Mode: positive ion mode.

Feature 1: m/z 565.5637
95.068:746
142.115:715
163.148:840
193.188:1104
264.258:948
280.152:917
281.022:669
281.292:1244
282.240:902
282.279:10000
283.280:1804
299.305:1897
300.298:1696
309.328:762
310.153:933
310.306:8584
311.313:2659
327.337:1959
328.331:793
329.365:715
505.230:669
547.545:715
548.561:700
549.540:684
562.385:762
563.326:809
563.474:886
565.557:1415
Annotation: Best ion formula, uncertain: C36H73N2O2+. Eluted at 864 s.

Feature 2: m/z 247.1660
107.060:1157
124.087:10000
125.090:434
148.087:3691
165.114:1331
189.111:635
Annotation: Best ion formula, uncertain: C12H19N6+. Eluted at 978 s.
Peak formulas, by exact mass: 107.060 C6H7N2+; 124.087 C6H10N3+; 148.087 C8H10N3+; 165.114 C8H13N4+

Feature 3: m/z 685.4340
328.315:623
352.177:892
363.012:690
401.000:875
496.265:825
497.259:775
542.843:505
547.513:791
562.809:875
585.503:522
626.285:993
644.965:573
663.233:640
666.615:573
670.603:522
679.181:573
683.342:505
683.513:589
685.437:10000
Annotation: Composition C42H63NaO4P+; not identified further. Another ion of the same compound would help confirm this. Eluted at 885 s.

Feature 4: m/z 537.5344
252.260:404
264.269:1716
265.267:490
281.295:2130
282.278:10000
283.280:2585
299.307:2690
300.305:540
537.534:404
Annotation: Tentatively N-[2-(hexadecanoylamino)ethyl]hexadecanamide, CCCCCCCCCCCCCCCC(=O)NCCNC(=O)CCCCCCCCCCCCCCC or a related isomer (C34H68N2O2, [M+H]+). Class: Fatty Acyls. A better scan would help confirm this. Eluted at 837 s.
Chance of each structure for C34H68N2O2 [M+H]+: N-[2-(hexadecanoylamino)ethyl]hexadecanamide, CCCCCCCCCCCCCCCC(=O)NCCNC(=O)CCCCCCCCCCCCCCC, p=0.62; not listed, p=0.38
Peak formulas, by exact mass: 264.269 C18H34N+; 281.295 C18H37N2+; 282.278 C18H36NO+; 299.307 C18H39N2O+; 537.534 C34H69N2O2+ precursor

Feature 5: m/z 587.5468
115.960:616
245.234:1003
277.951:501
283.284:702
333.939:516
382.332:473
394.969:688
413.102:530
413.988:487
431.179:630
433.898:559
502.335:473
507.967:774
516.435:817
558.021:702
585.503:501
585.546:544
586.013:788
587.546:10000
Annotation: Composition C36H72N2NaO2+; not identified further. Another ion of the same compound would help confirm this. Eluted at 862 s.

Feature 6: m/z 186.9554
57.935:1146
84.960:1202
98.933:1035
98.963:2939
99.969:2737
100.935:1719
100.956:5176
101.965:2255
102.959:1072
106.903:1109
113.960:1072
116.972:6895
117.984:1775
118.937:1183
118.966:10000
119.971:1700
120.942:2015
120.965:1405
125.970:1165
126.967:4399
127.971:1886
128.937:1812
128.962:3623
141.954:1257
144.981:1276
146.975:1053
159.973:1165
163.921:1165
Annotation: Likely inorganic or metal-containing ion. A better scan would help confirm this. Eluted at 994 s.

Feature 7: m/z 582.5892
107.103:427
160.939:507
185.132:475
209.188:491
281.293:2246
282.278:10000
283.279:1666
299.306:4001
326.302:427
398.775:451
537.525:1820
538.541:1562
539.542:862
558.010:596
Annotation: Likely N-[2-(hexadecanoylamino)ethyl]octadecanamide, CCCCCCCCCCCCCCCCCC(=O)NCCNC(=O)CCCCCCCCCCCCCCC or a close isomer (C36H72N2O2, [M+NH4]+). Eluted at 839 s.
Chance of each structure for C36H72N2O2 [M+NH4]+: N-[2-(hexadecanoylamino)ethyl]octadecanamide, CCCCCCCCCCCCCCCCCC(=O)NCCNC(=O)CCCCCCCCCCCCCCC, p=0.70; not listed, p=0.30
Peak formulas, by exact mass: 185.132 C14H17+; 281.293 C18H37N2+; 282.278 C18H36NO+; 299.306 C18H39N2O+; 326.302 C20H40NO2+

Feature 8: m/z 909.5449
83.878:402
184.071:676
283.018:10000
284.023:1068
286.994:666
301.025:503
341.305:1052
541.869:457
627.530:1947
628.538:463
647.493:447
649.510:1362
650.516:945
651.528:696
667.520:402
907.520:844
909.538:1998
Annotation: Tentatively the lipid PI 38:4 (C47H83O13P, [M+Na]+). Eluted at 979 s.
Peak formulas, by exact mass: 341.305 C21H41O3+; 909.538 C47H83NaO13P+ precursor

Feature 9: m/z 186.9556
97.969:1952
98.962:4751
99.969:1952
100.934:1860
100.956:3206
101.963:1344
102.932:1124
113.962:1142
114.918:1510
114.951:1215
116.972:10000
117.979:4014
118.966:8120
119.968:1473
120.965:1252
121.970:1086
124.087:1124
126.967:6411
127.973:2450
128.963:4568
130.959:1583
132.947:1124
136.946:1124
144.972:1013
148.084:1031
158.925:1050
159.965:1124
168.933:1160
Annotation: Likely inorganic or metal-containing ion. Eluted at 992 s.

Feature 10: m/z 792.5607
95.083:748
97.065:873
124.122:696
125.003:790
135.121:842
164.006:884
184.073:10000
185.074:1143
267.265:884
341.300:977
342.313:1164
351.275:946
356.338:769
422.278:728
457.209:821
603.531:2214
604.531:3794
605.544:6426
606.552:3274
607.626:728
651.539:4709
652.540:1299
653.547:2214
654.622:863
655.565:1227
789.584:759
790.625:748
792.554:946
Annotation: Losses from the precursor: C2H8NO4P to 651.539. Low-mass fragments fit 97.065 C6H9O+. Eluted at 829 s.

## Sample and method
Organism or sample type: Homo sapiens
MS platform: maXis
Study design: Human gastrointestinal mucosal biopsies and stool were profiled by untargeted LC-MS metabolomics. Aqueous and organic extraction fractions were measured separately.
Method: aqueous extract, maXis
Material: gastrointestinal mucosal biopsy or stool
Study: Human dataset
Accession: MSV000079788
